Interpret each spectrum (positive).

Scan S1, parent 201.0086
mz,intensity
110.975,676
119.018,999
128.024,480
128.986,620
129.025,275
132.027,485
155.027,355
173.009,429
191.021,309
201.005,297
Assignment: Tentative formulas, best first: C4H11O5P2+ 0.17. tR 0.3 min.

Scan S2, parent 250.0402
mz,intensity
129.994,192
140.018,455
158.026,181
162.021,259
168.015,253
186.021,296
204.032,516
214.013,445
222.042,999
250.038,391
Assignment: Tentative composition C8H12NO6S+. Confidence 0.60. tR 0.7 min.
Annotated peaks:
  m/z 250.038 C8H12NO6S+ precursor
  m/z 222.042 C7H12NO5S+
  m/z 204.032 C7H10NO4S+
  m/z 186.021 C7H8NO3S+
  m/z 162.021 C5H8NO3S+
  m/z 158.026 C6H8NO2S+
  m/z 129.994 C4H4NO2S+

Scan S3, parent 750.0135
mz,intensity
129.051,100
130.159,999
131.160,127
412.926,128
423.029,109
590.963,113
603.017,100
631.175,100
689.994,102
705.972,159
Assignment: Losses from the precursor: C2H4O2 to 689.994. By mass alone: 130.159 C8H20N+. tR 1.6 min.

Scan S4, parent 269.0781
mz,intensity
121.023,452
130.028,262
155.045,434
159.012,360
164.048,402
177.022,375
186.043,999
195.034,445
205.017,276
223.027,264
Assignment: Reads as calcium adduct ion (CaC11H19NO2S+). Confidence 0.57. tR 3.1 min.

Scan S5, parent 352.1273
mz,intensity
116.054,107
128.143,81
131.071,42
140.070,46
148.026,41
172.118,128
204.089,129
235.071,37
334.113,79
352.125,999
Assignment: Losses from the precursor: H2O to 334.113. By mass alone: 128.143 C8H18N+. tR 4.2 min.

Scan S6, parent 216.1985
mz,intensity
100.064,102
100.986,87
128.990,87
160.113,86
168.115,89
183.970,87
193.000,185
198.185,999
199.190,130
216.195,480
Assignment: Likely formula C12H25NO2 ([M+H]+, ion C12H26NO2+). A better scan would help confirm this. Confidence 0.88. tR 4.6 min.
Annotated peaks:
  m/z 216.195 C12H26NO2+ precursor
  m/z 198.185 C12H24NO+

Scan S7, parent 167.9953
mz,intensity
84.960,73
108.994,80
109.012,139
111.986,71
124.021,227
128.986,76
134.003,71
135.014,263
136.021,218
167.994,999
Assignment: [M+H]+ of C7H5NS2; best candidate, uncertain: 2-Mercaptobenzothiazole, Sc1nc2ccccc2s1. A better scan would help confirm this. Confidence 0.58. tR 5.0 min.
Possible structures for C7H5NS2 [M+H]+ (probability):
  2-Mercaptobenzothiazole, Sc1nc2ccccc2s1: 58%
  none of these: 42%
Annotated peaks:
  m/z 167.994 C7H6NS2+ precursor
  m/z 136.021 C7H6NS+
  m/z 124.021 C6H6NS+
  m/z 109.012 C6H5S+

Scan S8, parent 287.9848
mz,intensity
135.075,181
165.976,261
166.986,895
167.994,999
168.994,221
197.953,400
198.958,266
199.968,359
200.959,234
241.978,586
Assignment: Tentative composition C10H10NO3S3+. A better scan would help confirm this. Confidence 0.77. tR 5.7 min.
Annotated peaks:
  m/z 241.978 C9H8NOS3+
  m/z 168.994 C7H5O3S+
  m/z 167.994 C7H6NS2+
  m/z 165.976 C7H4NS2+

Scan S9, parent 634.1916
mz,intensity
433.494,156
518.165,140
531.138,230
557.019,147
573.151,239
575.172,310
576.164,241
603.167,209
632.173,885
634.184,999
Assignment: No annotation. tR 6.9 min.

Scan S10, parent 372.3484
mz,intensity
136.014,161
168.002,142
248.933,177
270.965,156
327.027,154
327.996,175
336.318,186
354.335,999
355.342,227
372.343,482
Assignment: Tentative composition C22H46NO3+. Some main peaks are unassigned, so the spectrum may be mixed. tR 7.5 min.

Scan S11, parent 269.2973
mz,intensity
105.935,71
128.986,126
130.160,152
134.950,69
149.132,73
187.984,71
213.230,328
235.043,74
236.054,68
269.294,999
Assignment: By mass alone: 130.160 C8H20N+. tR 7.5 min.

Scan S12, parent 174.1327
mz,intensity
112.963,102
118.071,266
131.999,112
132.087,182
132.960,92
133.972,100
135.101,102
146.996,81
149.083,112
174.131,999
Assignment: Losses from the precursor: C4H8 to 118.071. tR 8.0 min.

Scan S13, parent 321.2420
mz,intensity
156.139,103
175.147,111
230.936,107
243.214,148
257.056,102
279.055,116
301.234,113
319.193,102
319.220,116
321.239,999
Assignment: Tentative composition C20H33O3+. A better scan would help confirm this. tR 9.6 min.

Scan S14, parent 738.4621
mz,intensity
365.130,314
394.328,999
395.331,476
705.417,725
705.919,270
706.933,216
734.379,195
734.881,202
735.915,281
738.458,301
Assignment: Tentative formulas, best first: C36H69NO12P+ 0.12. tR 9.7 min.

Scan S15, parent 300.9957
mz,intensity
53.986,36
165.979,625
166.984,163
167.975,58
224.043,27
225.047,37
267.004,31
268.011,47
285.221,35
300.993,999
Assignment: Tentative composition C14H9N2S3+. Confidence 0.57. tR 9.7 min.
Annotated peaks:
  m/z 300.993 C14H9N2S3+ precursor
  m/z 225.047 C13H9N2S+
  m/z 165.979 C7H4NS2+

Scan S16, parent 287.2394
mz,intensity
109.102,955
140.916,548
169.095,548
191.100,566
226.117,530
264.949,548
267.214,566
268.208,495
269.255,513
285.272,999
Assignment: Tentative composition C20H31O+. A better scan would help confirm this. tR 10.1 min.

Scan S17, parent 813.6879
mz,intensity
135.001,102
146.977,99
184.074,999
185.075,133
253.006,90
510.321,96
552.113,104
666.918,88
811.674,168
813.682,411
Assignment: Likely formula C47H93N2O6P ([M+H]+, ion C47H94N2O6P+). Confidence 0.74. tR 10.8 min.

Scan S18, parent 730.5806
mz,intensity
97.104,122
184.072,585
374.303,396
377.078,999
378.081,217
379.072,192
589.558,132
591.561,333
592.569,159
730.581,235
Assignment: Tentative composition C41H81NO7P+. A better scan would help confirm this. tR 11.3 min.

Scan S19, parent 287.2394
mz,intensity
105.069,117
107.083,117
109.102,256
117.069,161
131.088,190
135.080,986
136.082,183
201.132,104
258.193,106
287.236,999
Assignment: Tentative composition C20H31O+. Confidence 0.80. tR 11.7 min.
Possible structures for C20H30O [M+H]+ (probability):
  Dolabellatrienone, CC1=CCC2(C)CC(=O)C(=C(C)C)C2CCC(C)=CCC1: 13%
  none of these: 87%
Annotated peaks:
  m/z 287.236 C20H31O+ precursor
  m/z 135.080 C9H11O+
  m/z 117.069 C9H9+
  m/z 109.102 C8H13+
  m/z 105.069 C8H9+

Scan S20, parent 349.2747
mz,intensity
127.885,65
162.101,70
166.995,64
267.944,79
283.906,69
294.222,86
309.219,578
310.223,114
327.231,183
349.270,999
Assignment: Tentative composition C22H37O3+. Another ion of the same compound would help confirm this. tR 11.7 min.

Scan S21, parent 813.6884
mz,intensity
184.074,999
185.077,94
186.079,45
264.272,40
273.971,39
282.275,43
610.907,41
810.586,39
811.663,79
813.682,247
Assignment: Likely formula C47H93N2O6P ([M+H]+, ion C47H94N2O6P+). Class: Sphingolipids. Confidence 0.90. tR 11.8 min.

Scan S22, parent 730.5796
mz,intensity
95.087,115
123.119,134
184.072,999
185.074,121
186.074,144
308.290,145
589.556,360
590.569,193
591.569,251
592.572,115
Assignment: Tentative composition C41H81NO7P+. Confidence 0.90. tR 12.1 min.
Annotated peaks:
  m/z 591.569 C39H75O3+
  m/z 590.569 C35H77NO3P+
  m/z 589.556 C39H73O3+
  m/z 184.072 C5H15NO4P+
  m/z 95.087 C7H11+

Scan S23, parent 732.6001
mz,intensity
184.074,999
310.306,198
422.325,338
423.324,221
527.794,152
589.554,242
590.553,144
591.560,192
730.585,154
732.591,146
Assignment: A weak lead: PC O-33:1, C41H82NO7P, [M+H]+. A better scan would help confirm this. Confidence 0.66. tR 12.3 min.
Annotated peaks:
  m/z 732.591 C41H83NO7P+ precursor
  m/z 589.554 C39H73O3+
  m/z 423.324 C22H48O5P+
  m/z 310.306 C20H40NO+

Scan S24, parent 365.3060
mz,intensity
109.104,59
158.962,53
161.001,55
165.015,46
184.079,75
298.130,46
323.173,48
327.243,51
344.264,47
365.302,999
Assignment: Tentative composition C21H42NaO3+. Another ion of the same compound would help confirm this. tR 12.3 min.

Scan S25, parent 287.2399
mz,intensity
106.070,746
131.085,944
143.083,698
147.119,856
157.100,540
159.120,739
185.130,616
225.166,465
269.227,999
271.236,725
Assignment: Tentative composition C20H31O+. tR 12.4 min.

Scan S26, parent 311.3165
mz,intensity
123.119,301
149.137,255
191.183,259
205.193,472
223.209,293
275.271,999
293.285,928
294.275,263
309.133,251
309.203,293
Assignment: No annotation. tR 12.6 min.

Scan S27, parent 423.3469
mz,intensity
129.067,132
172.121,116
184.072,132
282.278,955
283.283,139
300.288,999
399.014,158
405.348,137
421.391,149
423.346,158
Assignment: Not annotated. tR 12.7 min.

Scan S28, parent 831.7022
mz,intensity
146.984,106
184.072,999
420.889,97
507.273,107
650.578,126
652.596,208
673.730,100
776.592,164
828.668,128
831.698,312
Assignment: Tentative composition C47H96N2O7P+. A better scan would help confirm this. Confidence 0.72. tR 13.0 min.
Annotated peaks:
  m/z 831.698 C47H96N2O7P+ precursor
  m/z 673.730 C46H93N2+
  m/z 184.072 C5H15NO4P+
  m/z 146.984 C4H4O4P+

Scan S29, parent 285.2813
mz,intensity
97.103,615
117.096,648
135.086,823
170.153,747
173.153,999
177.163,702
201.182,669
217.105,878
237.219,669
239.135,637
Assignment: Tentative composition C18H37O2+. tR 13.1 min.

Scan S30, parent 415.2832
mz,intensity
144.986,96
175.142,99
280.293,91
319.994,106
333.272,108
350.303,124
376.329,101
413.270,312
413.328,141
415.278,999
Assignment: Tentative composition C26H39O4+. A better scan would help confirm this. tR 13.3 min.

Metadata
Source: Lactobacillus fermentum
MS platform: maXis
Preparation in this study: Biofilm ethyl acetate extraction, then acetonitrile/methanol; UHPLC Kinetex C18 with maXis qTOF, positive ESI, m/z 100-2000, data-dependent MS/MS.
Run details: material: biofilm extract
Data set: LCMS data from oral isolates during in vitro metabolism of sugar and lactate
